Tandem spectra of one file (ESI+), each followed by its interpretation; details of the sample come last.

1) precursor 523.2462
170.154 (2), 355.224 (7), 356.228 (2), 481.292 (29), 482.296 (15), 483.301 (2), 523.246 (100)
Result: Ion formula C29H40KO6+; adduct and structure open. This ion alone may not settle the call. It comes off at 457 s.

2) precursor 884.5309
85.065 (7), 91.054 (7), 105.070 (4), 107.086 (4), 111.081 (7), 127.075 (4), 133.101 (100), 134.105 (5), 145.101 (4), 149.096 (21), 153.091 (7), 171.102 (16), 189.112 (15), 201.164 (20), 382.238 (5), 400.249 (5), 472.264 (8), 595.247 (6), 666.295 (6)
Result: By mass alone: 171.102 C9H15O3+, 149.096 C10H13O+, 133.101 C10H13+, 111.081 C7H11O+, 91.054 C7H7+, 85.065 C5H9O+. It comes off at 457 s.

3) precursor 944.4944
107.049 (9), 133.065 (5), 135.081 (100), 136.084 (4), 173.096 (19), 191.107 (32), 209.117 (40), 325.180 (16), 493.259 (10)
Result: Ion C57H70NO11+, likely [M+NH4]+ of C57H66O11; structure open. (p = 0.85). It comes off at 459 s.
Peak formulas, by exact mass: m/z 107.049 C7H7O+ | m/z 133.065 C9H9O+ | m/z 135.081 C9H11O+ | m/z 173.096 C12H13O+ | m/z 191.107 C12H15O2+ | m/z 209.117 C12H17O3+ | m/z 325.180 C21H25O3+ | m/z 493.259 C30H37O6+
Candidates for C57H66O11 [M+NH4]+, with the chance of each: CC(C)(c1ccc(OCC(O)CO)cc1)c1ccc(OCC(O)COc2ccc(C(C)(C)c3ccc(OCC(O)COc4ccc(C(C)(C)c5ccc(OCC6CO6)cc5)cc4)cc3)cc2)cc1 (in silico) 16% | none of these 84%

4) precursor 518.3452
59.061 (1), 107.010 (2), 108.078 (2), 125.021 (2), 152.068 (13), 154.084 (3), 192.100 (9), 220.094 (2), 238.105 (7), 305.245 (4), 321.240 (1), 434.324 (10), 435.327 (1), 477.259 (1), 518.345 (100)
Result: Ion C28H49NNaO6+, likely [M+Na]+ of C28H49NO6; structure open. (p = 0.86). It comes off at 460 s.
Peak formulas, by exact mass: m/z 107.010 C4H4NaO2+ | m/z 108.078 C5H11NNa+ | m/z 125.021 C4H6NaO3+ | m/z 152.068 C6H11NNaO2+ | m/z 154.084 C6H13NNaO2+ | m/z 192.100 C9H15NNaO2+ | m/z 220.094 C10H15NNaO3+ | m/z 238.105 C10H17NNaO4+ | m/z 305.245 C18H34NaO2+ | m/z 321.240 C18H34NaO3+ | m/z 434.324 C24H45NNaO4+ (C4H4O2 lost) | m/z 518.345 C28H49NNaO6+ precursor

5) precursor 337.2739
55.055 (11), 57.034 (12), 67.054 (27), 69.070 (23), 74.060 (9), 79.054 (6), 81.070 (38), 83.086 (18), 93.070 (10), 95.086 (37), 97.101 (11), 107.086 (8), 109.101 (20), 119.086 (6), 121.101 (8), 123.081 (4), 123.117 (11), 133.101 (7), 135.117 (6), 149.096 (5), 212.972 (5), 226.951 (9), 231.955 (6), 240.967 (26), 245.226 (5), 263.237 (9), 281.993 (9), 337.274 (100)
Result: A weak lead: MG 18:2, C21H38O4, [M+H-H2O]+. (p = 0.64). It comes off at 462 s.
Peak formulas, by exact mass: m/z 55.055 C4H7+ | m/z 57.034 C3H5O+ | m/z 67.054 C5H7+ | m/z 69.070 C5H9+ | m/z 79.054 C6H7+ | m/z 81.070 C6H9+ | m/z 83.086 C6H11+ | m/z 93.070 C7H9+ | m/z 95.086 C7H11+ | m/z 97.101 C7H13+ | m/z 107.086 C8H11+ | m/z 109.101 C8H13+ | m/z 119.086 C9H11+ | m/z 121.101 C9H13+ | m/z 123.081 C8H11O+ | m/z 123.117 C9H15+ | m/z 133.101 C10H13+ | m/z 135.117 C10H15+ | m/z 149.096 C10H13O+ | m/z 245.226 C18H29+ (C3H8O3 lost) | m/z 263.237 C18H31O+ (C3H6O2 lost) | m/z 337.274 C21H37O3+ precursor

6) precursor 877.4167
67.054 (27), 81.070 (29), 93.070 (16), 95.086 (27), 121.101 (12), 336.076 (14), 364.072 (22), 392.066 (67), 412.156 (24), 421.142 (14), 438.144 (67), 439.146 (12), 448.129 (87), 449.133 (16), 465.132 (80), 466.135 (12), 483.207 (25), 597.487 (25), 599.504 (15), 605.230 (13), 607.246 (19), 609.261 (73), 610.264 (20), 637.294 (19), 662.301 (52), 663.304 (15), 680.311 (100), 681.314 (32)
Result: By mass alone: 121.101 C9H13+, 95.086 C7H11+, 93.070 C7H9+, 81.070 C6H9+, 67.054 C5H7+. It comes off at 462 s.

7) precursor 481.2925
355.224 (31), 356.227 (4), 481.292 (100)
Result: Ion C28H42NaO5+, likely [M+Na]+ of C28H42O5; structure open. Likely class: Prenol lipids. (p = 0.84). It comes off at 463 s.
Peak formulas, by exact mass: m/z 355.224 C21H32NaO3+ | m/z 481.292 C28H42NaO5+ precursor
Candidates for C28H42O5 [M+Na]+, with the chance of each: Chaxine B, CC(C)C(C)C=CC(C)C1CCC2C(=CC(=O)OC3(C)CCC(O)CC3=O)C(=O)CCC21C 30% | CC(C)C(C)C=CC(C)C1CCC2C(=CC(=O)OC3CCC(C)(O)C(=O)C3)C(=O)CCC21C 5% | none of these 65%

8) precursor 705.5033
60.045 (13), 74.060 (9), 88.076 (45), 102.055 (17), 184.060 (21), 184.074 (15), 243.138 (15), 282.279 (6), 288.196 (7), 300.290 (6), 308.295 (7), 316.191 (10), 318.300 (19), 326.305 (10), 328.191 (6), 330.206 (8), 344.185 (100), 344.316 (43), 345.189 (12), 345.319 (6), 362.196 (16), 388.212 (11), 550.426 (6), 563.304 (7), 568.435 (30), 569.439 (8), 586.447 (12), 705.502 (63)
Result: By mass alone: 102.055 C4H8NO2+, 88.076 C4H10NO+, 74.060 C3H8NO+, 60.045 C2H6NO+. It comes off at 465 s.

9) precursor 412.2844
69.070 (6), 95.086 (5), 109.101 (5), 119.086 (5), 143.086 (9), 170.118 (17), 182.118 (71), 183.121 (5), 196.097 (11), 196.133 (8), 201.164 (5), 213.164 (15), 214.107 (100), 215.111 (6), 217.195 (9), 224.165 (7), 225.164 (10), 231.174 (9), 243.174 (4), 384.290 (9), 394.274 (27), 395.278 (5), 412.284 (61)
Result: Ion formula C26H38NO3+; adduct and structure open. Likely class: Prenol lipids. (p = 0.99). It comes off at 467 s.
Peak formulas, by exact mass: m/z 69.070 C5H9+ | m/z 95.086 C7H11+ | m/z 109.101 C8H13+ | m/z 119.086 C9H11+ | m/z 143.086 C11H11+ | m/z 170.118 C9H16NO2+ | m/z 182.118 C10H16NO2+ | m/z 196.097 C10H14NO3+ | m/z 196.133 C11H18NO2+ | m/z 201.164 C15H21+ | m/z 213.164 C16H21+ | m/z 217.195 C16H25+ | m/z 224.165 C13H22NO2+ | m/z 225.164 C17H21+ | m/z 231.174 C16H23O+ | m/z 243.174 C17H23O+ | m/z 384.290 C25H38NO2+ (CO lost) | m/z 394.274 C26H36NO2+ (H2O lost) | m/z 412.284 C26H38NO3+ precursor

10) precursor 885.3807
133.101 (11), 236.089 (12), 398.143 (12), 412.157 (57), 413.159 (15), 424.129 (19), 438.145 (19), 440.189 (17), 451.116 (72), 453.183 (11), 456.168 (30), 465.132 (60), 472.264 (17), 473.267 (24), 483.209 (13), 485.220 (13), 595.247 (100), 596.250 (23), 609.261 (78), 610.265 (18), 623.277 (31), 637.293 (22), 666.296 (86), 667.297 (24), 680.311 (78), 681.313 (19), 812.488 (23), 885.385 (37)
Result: By mass alone: 133.101 C10H13+. It comes off at 468 s.

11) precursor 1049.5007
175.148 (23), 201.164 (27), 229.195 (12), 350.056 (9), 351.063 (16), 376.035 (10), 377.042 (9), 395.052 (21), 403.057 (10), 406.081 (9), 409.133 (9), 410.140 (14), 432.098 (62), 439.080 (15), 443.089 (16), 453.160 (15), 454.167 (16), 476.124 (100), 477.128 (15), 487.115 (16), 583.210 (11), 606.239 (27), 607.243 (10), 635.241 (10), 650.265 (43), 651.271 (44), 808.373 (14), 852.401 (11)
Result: Unknown. It comes off at 468 s.

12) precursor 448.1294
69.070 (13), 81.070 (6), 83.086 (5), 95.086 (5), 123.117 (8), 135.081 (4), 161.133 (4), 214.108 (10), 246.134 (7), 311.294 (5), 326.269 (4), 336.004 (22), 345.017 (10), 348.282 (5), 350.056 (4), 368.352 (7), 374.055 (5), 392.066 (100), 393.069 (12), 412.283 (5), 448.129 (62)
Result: Precursor loses C4H8 to 392.066. By mass alone: 123.117 C9H15+, 81.070 C6H9+, 69.070 C5H9+. It comes off at 469 s.

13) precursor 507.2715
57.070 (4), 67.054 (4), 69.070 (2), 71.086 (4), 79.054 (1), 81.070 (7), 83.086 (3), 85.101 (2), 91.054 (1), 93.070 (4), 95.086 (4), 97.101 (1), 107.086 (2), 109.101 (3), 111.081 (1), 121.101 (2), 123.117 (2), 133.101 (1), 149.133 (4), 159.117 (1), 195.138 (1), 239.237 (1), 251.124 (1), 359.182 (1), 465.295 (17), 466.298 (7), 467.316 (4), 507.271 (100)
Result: Best ion formula, uncertain: C29H40NaO6+. This ion alone may not settle the call. (p = 0.90). It comes off at 469 s.
Peak formulas, by exact mass: m/z 57.070 C4H9+ | m/z 67.054 C5H7+ | m/z 69.070 C5H9+ | m/z 71.086 C5H11+ | m/z 79.054 C6H7+ | m/z 81.070 C6H9+ | m/z 83.086 C6H11+ | m/z 85.101 C6H13+ | m/z 91.054 C7H7+ | m/z 93.070 C7H9+ | m/z 95.086 C7H11+ | m/z 97.101 C7H13+ | m/z 107.086 C8H11+ | m/z 109.101 C8H13+ | m/z 111.081 C7H11O+ | m/z 121.101 C9H13+ | m/z 123.117 C9H15+ | m/z 133.101 C10H13+ | m/z 149.133 C11H17+ | m/z 159.117 C12H15+ | m/z 195.138 C12H19O2+ | m/z 239.237 C16H31O+ | m/z 359.182 C19H28NaO5+ | m/z 507.271 C29H40NaO6+ precursor

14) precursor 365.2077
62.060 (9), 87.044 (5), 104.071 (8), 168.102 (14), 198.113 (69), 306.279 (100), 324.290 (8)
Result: Best ion formula, uncertain: C22H30NaO3+. This ion alone may not settle the call. Much of the strong signal is not assigned to this ion. It comes off at 469 s.

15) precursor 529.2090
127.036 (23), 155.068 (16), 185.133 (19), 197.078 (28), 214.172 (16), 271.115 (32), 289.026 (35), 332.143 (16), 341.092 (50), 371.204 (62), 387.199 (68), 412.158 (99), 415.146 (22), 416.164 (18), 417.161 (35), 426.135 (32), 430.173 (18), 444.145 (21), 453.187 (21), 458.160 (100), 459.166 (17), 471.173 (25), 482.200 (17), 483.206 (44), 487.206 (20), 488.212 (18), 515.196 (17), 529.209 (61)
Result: Unassigned. It comes off at 470 s.

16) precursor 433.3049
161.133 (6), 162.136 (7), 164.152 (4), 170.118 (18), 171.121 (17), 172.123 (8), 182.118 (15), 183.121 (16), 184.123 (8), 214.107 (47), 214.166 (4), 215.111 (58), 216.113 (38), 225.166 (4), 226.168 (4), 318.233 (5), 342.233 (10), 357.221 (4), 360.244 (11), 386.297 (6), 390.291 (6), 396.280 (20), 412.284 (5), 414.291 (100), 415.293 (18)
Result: By mass alone: 170.118 C9H16NO2+, 161.133 C12H17+. It comes off at 470 s.

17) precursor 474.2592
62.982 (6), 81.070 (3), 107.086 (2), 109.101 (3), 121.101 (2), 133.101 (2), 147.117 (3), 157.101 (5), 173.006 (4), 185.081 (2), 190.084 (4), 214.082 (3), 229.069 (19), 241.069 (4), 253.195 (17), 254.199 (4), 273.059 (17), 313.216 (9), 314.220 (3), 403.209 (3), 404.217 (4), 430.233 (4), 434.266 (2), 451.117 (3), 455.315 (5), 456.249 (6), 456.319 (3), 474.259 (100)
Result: Precursor loses H2O to 456.249. By mass alone: 157.101 C12H13+, 147.117 C11H15+, 133.101 C10H13+, 121.101 C9H13+, 109.101 C8H13+, 107.086 C8H11+, 81.070 C6H9+. It comes off at 471 s.

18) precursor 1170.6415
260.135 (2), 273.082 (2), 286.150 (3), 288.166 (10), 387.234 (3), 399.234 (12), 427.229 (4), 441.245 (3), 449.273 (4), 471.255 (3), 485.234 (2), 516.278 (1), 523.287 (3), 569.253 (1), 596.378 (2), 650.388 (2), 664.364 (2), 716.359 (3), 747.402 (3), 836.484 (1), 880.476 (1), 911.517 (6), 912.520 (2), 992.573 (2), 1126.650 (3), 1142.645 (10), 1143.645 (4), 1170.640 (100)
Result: Precursor loses CO to 1142.645, CO2 to 1126.650. It comes off at 471 s.

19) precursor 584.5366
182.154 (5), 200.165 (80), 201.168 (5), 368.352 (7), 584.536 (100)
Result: Best ion formula, uncertain: C34H70N3O4+. This ion alone may not settle the call. (p = 0.52). It comes off at 472 s.
Peak formulas, by exact mass: m/z 182.154 C11H20NO+ | m/z 200.165 C11H22NO2+ | m/z 368.352 C23H46NO2+ | m/z 584.536 C34H70N3O4+ precursor

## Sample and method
Sample origin: Alternaria
Acquired on: Q Exactive
Study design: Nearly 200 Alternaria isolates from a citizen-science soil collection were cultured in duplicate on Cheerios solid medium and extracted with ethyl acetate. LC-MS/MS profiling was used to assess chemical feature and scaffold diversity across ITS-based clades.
Time: 3 weeks
Material: fungal culture extract
Extract: ethyl acetate
Method: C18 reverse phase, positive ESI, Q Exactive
Project: Chemical and Genetic Fungal Diversity
Keywords: LCMS, ALTERNARIA
Accession: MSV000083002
